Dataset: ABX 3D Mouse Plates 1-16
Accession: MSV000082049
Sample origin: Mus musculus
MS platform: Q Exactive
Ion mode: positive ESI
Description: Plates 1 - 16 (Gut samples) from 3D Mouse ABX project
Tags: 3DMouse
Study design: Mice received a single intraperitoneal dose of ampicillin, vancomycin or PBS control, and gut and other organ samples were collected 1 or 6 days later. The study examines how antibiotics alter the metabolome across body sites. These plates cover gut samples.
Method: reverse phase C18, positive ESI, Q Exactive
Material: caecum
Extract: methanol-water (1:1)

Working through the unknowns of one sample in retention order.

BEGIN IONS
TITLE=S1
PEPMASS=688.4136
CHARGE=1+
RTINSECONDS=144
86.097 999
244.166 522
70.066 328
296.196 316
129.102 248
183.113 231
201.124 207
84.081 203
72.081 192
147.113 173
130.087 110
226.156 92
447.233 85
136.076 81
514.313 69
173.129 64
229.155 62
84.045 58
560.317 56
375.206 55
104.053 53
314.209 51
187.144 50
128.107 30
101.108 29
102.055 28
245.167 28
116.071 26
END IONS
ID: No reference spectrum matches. No formula scored well. Small ions: 147.113 C6H15N2O2+, 136.076 C8H10NO+, 130.087 C6H12NO2+, 129.102 C6H13N2O+, 86.097 C5H12N+, 84.081 C5H10N+, 84.045 C4H6NO+, 72.081 C4H10N+, 70.066 C4H8N+.

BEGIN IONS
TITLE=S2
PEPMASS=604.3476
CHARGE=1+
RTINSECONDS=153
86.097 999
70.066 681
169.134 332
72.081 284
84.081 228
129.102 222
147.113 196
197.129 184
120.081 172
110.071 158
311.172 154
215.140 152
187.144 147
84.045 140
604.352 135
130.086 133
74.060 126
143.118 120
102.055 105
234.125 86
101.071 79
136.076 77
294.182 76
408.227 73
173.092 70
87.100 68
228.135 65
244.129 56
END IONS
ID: Likely formula C29H45N7O7 ([M+H]+, ion C29H46N7O7+).
Annotated peaks: m/z 70.066 C4H8N+; m/z 72.081 C4H10N+; m/z 74.060 C3H8NO+; m/z 84.045 C4H6NO+; m/z 84.081 C5H10N+; m/z 86.097 C5H12N+; m/z 101.071 C4H9N2O+; m/z 102.055 C4H8NO2+; m/z 110.071 C5H8N3+; m/z 120.081 C8H10N+; m/z 129.102 C6H13N2O+; m/z 130.086 C6H12NO2+; m/z 136.076 C8H10NO+; m/z 143.118 C7H15N2O+; m/z 147.113 C6H15N2O2+; m/z 169.134 C9H17N2O+; m/z 173.092 C7H13N2O3+; m/z 187.144 C9H19N2O2+; m/z 197.129 C10H17N2O2+; m/z 215.140 C10H19N2O3+; m/z 228.135 C10H18N3O3+; m/z 234.125 C12H16N3O2+; m/z 244.129 C10H18N3O4+; m/z 294.182 C15H24N3O3+; m/z 311.172 C14H23N4O4+; m/z 604.352 C29H46N7O7+ precursor
Structure candidates for C29H45N7O7 [M+H]+, most likely first: CC(C)C(NC(=O)C1CCCN1)C(=O)NC(CC(N)=O)C(=O)NC(Cc1ccccc1)C(=O)NC(CCCCN)C(=O)O (in silico), p=0.19; other, p=0.81

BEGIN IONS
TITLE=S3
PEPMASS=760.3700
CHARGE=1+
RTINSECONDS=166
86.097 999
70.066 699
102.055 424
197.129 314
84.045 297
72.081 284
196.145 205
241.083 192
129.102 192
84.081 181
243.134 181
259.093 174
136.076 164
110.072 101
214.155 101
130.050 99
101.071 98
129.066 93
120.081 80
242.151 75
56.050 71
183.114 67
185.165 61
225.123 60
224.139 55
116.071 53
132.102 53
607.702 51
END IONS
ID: Likely formula C32H53N7O14 ([M+H]+, ion C32H54N7O14+). This scan alone may not settle the call.
Annotated peaks: m/z 56.050 C3H6N+; m/z 70.066 C4H8N+; m/z 72.081 C4H10N+; m/z 84.045 C4H6NO+; m/z 84.081 C5H10N+; m/z 86.097 C5H12N+; m/z 101.071 C4H9N2O+; m/z 102.055 C4H8NO2+; m/z 110.072 C5H8N3+; m/z 116.071 C5H10NO2+; m/z 120.081 C8H10N+; m/z 129.066 C5H9N2O2+; m/z 129.102 C6H13N2O+; m/z 130.050 C5H8NO3+; m/z 132.102 C6H14NO2+; m/z 136.076 C8H10NO+; m/z 183.114 C9H15N2O2+; m/z 185.165 C10H21N2O+; m/z 196.145 C10H18N3O+; m/z 197.129 C10H17N2O2+; m/z 214.155 C10H20N3O2+; m/z 224.139 C11H18N3O2+; m/z 225.123 C11H17N2O3+; m/z 242.151 C11H20N3O3+; m/z 243.134 C11H19N2O4+; m/z 259.093 C10H15N2O6+

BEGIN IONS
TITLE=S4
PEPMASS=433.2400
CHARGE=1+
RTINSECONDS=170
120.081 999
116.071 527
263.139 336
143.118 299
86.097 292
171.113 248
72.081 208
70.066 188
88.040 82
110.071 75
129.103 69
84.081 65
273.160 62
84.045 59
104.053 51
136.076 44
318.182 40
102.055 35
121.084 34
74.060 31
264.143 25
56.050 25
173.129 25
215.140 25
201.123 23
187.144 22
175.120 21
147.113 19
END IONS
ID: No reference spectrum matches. Tentative formulas, best first: C17H33N6O7+ (94% of fragment height). Small ions: 171.113 C8H15N2O2+, 143.118 C7H15N2O+, 129.103 C6H13N2O+, 120.081 C8H10N+, 116.071 C5H10NO2+, 110.071 C5H8N3+, 88.040 C3H6NO2+, 86.097 C5H12N+, 84.081 C5H10N+, 84.045 C4H6NO+, 72.081 C4H10N+, 70.066 C4H8N+.

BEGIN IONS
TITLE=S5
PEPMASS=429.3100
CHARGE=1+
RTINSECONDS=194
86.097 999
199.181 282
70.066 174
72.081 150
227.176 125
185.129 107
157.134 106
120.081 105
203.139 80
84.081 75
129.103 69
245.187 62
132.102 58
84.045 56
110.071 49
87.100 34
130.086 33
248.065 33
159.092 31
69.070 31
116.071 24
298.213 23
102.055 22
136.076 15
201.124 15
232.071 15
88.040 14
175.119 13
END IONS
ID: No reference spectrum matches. Tentative formulas, best first: C26H41N2O3+ (91% of fragment height). Small ions: 157.134 C8H17N2O+, 132.102 C6H14NO2+, 129.103 C6H13N2O+, 120.081 C8H10N+, 86.097 C5H12N+, 84.081 C5H10N+, 84.045 C4H6NO+, 72.081 C4H10N+, 70.066 C4H8N+.

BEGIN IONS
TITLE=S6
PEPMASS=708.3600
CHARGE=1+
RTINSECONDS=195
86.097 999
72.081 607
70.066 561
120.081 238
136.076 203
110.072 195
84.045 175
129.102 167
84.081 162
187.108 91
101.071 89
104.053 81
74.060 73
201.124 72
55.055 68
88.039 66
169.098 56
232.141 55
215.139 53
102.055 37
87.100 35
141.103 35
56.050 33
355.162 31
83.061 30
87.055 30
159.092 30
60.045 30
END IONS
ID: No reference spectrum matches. No formula scored well. Small ions: 169.098 C8H13N2O2+, 136.076 C8H10NO+, 129.102 C6H13N2O+, 120.081 C8H10N+, 110.072 C5H8N3+, 101.071 C4H9N2O+, 88.039 C3H6NO2+, 86.097 C5H12N+, 84.081 C5H10N+, 84.045 C4H6NO+, 74.060 C3H8NO+, 72.081 C4H10N+, 70.066 C4H8N+, 55.055 C4H7+.

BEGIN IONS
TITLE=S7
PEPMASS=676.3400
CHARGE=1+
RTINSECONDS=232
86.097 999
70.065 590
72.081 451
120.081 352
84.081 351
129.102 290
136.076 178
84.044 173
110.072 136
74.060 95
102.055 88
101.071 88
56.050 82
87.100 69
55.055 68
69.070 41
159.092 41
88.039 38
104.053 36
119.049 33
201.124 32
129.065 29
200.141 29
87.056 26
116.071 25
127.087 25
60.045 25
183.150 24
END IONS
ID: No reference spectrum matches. Tentative formulas, best first: C29H50N5O13+ (94% of fragment height). Small ions: 136.076 C8H10NO+, 129.102 C6H13N2O+, 120.081 C8H10N+, 110.072 C5H8N3+, 102.055 C4H8NO2+, 101.071 C4H9N2O+, 86.097 C5H12N+, 84.081 C5H10N+, 84.044 C4H6NO+, 74.060 C3H8NO+, 72.081 C4H10N+, 70.065 C4H8N+, 56.050 C3H6N+, 55.055 C4H7+.

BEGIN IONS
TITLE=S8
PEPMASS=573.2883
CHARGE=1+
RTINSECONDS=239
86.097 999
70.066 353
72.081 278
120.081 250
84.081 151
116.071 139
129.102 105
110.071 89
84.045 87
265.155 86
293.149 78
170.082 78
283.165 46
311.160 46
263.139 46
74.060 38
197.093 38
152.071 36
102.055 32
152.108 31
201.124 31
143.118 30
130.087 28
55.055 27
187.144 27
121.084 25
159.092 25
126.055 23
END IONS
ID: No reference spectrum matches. Tentative formulas, best first: C24H41N6O10+ (100% of fragment height). Small ions: 170.082 C8H12NO3+, 129.102 C6H13N2O+, 120.081 C8H10N+, 116.071 C5H10NO2+, 110.071 C5H8N3+, 86.097 C5H12N+, 84.081 C5H10N+, 84.045 C4H6NO+, 72.081 C4H10N+, 70.066 C4H8N+.

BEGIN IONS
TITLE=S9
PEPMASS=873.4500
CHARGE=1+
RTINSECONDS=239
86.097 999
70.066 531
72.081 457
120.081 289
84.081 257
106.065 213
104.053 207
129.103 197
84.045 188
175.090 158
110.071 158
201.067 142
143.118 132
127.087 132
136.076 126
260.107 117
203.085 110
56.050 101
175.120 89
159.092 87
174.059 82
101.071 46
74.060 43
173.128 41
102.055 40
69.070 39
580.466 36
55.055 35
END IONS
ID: Best ion formula, uncertain: C43H62N8NaO10+. Another ion of the same compound would help confirm this.
Annotated peaks: m/z 56.050 C3H6N+; m/z 70.066 C4H8N+; m/z 72.081 C4H10N+; m/z 74.060 C3H8NO+; m/z 84.045 C4H6NO+; m/z 84.081 C5H10N+; m/z 86.097 C5H12N+; m/z 101.071 C4H9N2O+; m/z 102.055 C4H8NO2+; m/z 106.065 C7H8N+; m/z 110.071 C5H8N3+; m/z 120.081 C8H10N+; m/z 127.087 C6H11N2O+; m/z 129.103 C6H13N2O+; m/z 136.076 C8H10NO+; m/z 143.118 C7H15N2O+; m/z 159.092 C10H11N2+; m/z 173.128 C8H17N2O2+; m/z 175.120 C6H15N4O2+; m/z 201.067 C11H9N2O2+; m/z 203.085 C16H11+

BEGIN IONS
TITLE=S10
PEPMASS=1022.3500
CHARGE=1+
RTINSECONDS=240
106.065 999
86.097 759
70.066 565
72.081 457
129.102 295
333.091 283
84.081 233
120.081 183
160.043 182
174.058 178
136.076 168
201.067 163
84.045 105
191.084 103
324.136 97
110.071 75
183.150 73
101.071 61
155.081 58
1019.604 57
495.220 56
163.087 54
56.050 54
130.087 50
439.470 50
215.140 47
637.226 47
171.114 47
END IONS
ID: Tentatively CC1(C)SC(CNC(=O)C(NC(=O)C(NC(=O)C(NC(=O)C(NC(=O)C(N)c2ccccc2)C2NC(C(=O)O)C(C)(C)S2)c2ccccc2)C2NC(C(=O)O)C(C)(C)S2)c2ccccc2)NC1C(=O)O or a related isomer (C47H59N9O11S3, [M+H]+).
Annotated peaks: m/z 56.050 C3H6N+; m/z 70.066 C4H8N+; m/z 72.081 C4H10N+; m/z 84.045 C4H6NO+; m/z 84.081 C5H10N+; m/z 86.097 C5H12N+; m/z 101.071 C4H9N2O+; m/z 106.065 C7H8N+; m/z 110.071 C5H8N3+; m/z 120.081 C8H10N+; m/z 129.102 C6H13N2O+; m/z 130.087 C6H12NO2+; m/z 136.076 C8H10NO+; m/z 155.081 C7H11N2O2+; m/z 160.043 C6H10NO2S+; m/z 163.087 C9H11N2O+; m/z 174.058 C7H12NO2S+; m/z 183.150 C10H19N2O+; m/z 215.140 C10H19N2O3+; m/z 324.136 C11H18N9OS+
Structure candidates for C47H59N9O11S3 [M+H]+, most likely first: CC1(C)SC(CNC(=O)C(NC(=O)C(NC(=O)C(NC(=O)C(NC(=O)C(N)c2ccccc2)C2NC(C(=O)O)C(C)(C)S2)c2ccccc2)C2NC(C(=O)O)C(C)(C)S2)c2ccccc2)NC1C(=O)O, p=0.52; other, p=0.48

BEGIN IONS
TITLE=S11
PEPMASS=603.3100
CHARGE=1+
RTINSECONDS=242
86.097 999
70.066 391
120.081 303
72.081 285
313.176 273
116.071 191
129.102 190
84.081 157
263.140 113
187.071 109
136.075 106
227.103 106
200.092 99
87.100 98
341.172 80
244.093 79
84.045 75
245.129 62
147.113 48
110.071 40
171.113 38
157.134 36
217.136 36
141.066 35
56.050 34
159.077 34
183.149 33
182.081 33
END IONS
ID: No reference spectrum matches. No formula scored well. Small ions: 129.102 C6H13N2O+, 120.081 C8H10N+, 116.071 C5H10NO2+, 86.097 C5H12N+, 84.081 C5H10N+, 84.045 C4H6NO+, 72.081 C4H10N+, 70.066 C4H8N+.

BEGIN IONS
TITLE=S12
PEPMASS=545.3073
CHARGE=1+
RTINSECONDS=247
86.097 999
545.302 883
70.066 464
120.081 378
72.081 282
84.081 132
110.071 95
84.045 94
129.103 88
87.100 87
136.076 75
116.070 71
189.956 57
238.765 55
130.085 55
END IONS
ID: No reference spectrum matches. Tentative formulas, best first: C27H41N6O6+ (86% of fragment height). Small ions: 136.076 C8H10NO+, 129.103 C6H13N2O+, 120.081 C8H10N+, 116.070 C5H10NO2+, 110.071 C5H8N3+, 86.097 C5H12N+, 84.081 C5H10N+, 84.045 C4H6NO+, 72.081 C4H10N+, 70.066 C4H8N+.

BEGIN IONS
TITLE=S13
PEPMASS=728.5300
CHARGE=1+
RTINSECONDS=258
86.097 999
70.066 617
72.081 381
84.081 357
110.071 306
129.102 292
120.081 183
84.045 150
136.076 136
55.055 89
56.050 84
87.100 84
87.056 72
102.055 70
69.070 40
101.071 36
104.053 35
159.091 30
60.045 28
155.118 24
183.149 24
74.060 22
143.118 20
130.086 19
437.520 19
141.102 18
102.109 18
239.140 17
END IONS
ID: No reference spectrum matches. No formula scored well. Small ions: 136.076 C8H10NO+, 129.102 C6H13N2O+, 120.081 C8H10N+, 110.071 C5H8N3+, 102.055 C4H8NO2+, 87.056 C3H7N2O+, 86.097 C5H12N+, 84.081 C5H10N+, 84.045 C4H6NO+, 72.081 C4H10N+, 70.066 C4H8N+, 56.050 C3H6N+, 55.055 C4H7+.

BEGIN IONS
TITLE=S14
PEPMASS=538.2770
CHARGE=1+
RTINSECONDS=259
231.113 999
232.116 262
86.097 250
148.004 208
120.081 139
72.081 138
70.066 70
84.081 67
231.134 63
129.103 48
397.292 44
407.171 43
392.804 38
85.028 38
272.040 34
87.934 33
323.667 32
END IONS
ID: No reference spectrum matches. No formula scored well. Small ions: 120.081 C8H10N+, 86.097 C5H12N+, 84.081 C5H10N+, 72.081 C4H10N+, 70.066 C4H8N+.

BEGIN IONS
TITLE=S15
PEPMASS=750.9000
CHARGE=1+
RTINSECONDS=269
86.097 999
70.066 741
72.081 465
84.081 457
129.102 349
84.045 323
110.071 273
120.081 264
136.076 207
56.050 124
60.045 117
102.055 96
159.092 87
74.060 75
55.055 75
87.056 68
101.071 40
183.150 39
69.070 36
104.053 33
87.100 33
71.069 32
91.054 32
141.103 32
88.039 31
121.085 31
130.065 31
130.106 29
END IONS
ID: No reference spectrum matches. No formula scored well. Small ions: 159.092 C10H11N2+, 136.076 C8H10NO+, 129.102 C6H13N2O+, 120.081 C8H10N+, 110.071 C5H8N3+, 102.055 C4H8NO2+, 87.056 C3H7N2O+, 86.097 C5H12N+, 84.081 C5H10N+, 84.045 C4H6NO+, 74.060 C3H8NO+, 72.081 C4H10N+, 70.066 C4H8N+, 60.045 C2H6NO+, 56.050 C3H6N+, 55.055 C4H7+.

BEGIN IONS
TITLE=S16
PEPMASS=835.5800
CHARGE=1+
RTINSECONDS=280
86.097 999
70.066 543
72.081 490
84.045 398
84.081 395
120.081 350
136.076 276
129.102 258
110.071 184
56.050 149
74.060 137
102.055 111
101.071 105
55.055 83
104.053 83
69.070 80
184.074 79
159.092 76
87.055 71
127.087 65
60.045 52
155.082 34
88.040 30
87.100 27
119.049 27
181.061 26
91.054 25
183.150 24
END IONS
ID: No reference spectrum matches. No formula scored well. Small ions: 159.092 C10H11N2+, 136.076 C8H10NO+, 129.102 C6H13N2O+, 127.087 C6H11N2O+, 120.081 C8H10N+, 110.071 C5H8N3+, 102.055 C4H8NO2+, 101.071 C4H9N2O+, 87.055 C3H7N2O+, 86.097 C5H12N+, 84.081 C5H10N+, 84.045 C4H6NO+, 74.060 C3H8NO+, 72.081 C4H10N+, 70.066 C4H8N+, 69.070 C5H9+, 60.045 C2H6NO+, 56.050 C3H6N+, 55.055 C4H7+.

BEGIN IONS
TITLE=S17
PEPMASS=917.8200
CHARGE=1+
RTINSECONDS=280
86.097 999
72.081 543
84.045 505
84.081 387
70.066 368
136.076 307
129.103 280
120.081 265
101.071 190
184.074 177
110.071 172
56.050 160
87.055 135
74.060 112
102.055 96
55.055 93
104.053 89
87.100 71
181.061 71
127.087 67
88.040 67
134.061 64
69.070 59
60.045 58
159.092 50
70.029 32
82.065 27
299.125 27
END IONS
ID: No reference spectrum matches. No formula scored well. Small ions: 136.076 C8H10NO+, 129.103 C6H13N2O+, 127.087 C6H11N2O+, 120.081 C8H10N+, 110.071 C5H8N3+, 102.055 C4H8NO2+, 101.071 C4H9N2O+, 88.040 C3H6NO2+, 87.055 C3H7N2O+, 86.097 C5H12N+, 84.081 C5H10N+, 84.045 C4H6NO+, 74.060 C3H8NO+, 72.081 C4H10N+, 70.066 C4H8N+, 69.070 C5H9+, 60.045 C2H6NO+, 56.050 C3H6N+, 55.055 C4H7+.

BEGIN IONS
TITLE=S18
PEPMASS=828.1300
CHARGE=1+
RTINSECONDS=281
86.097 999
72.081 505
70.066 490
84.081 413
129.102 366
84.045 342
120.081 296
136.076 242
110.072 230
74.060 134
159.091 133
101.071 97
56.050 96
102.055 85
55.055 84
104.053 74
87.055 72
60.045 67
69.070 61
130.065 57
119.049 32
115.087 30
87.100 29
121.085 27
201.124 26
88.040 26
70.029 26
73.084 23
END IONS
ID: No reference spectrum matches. No formula scored well. Small ions: 159.091 C10H11N2+, 136.076 C8H10NO+, 130.065 C9H8N+, 129.102 C6H13N2O+, 120.081 C8H10N+, 110.072 C5H8N3+, 102.055 C4H8NO2+, 101.071 C4H9N2O+, 87.055 C3H7N2O+, 86.097 C5H12N+, 84.081 C5H10N+, 84.045 C4H6NO+, 74.060 C3H8NO+, 72.081 C4H10N+, 70.066 C4H8N+, 69.070 C5H9+, 60.045 C2H6NO+, 56.050 C3H6N+, 55.055 C4H7+.

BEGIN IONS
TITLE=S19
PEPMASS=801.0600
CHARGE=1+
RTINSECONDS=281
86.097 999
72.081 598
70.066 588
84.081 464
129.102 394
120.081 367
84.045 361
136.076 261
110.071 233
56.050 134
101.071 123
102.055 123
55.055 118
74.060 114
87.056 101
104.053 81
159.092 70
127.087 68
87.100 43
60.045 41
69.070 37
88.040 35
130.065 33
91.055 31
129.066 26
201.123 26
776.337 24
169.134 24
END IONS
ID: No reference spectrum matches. No formula scored well. Small ions: 159.092 C10H11N2+, 136.076 C8H10NO+, 129.102 C6H13N2O+, 127.087 C6H11N2O+, 120.081 C8H10N+, 110.071 C5H8N3+, 102.055 C4H8NO2+, 101.071 C4H9N2O+, 87.056 C3H7N2O+, 86.097 C5H12N+, 84.081 C5H10N+, 84.045 C4H6NO+, 74.060 C3H8NO+, 72.081 C4H10N+, 70.066 C4H8N+, 56.050 C3H6N+, 55.055 C4H7+.
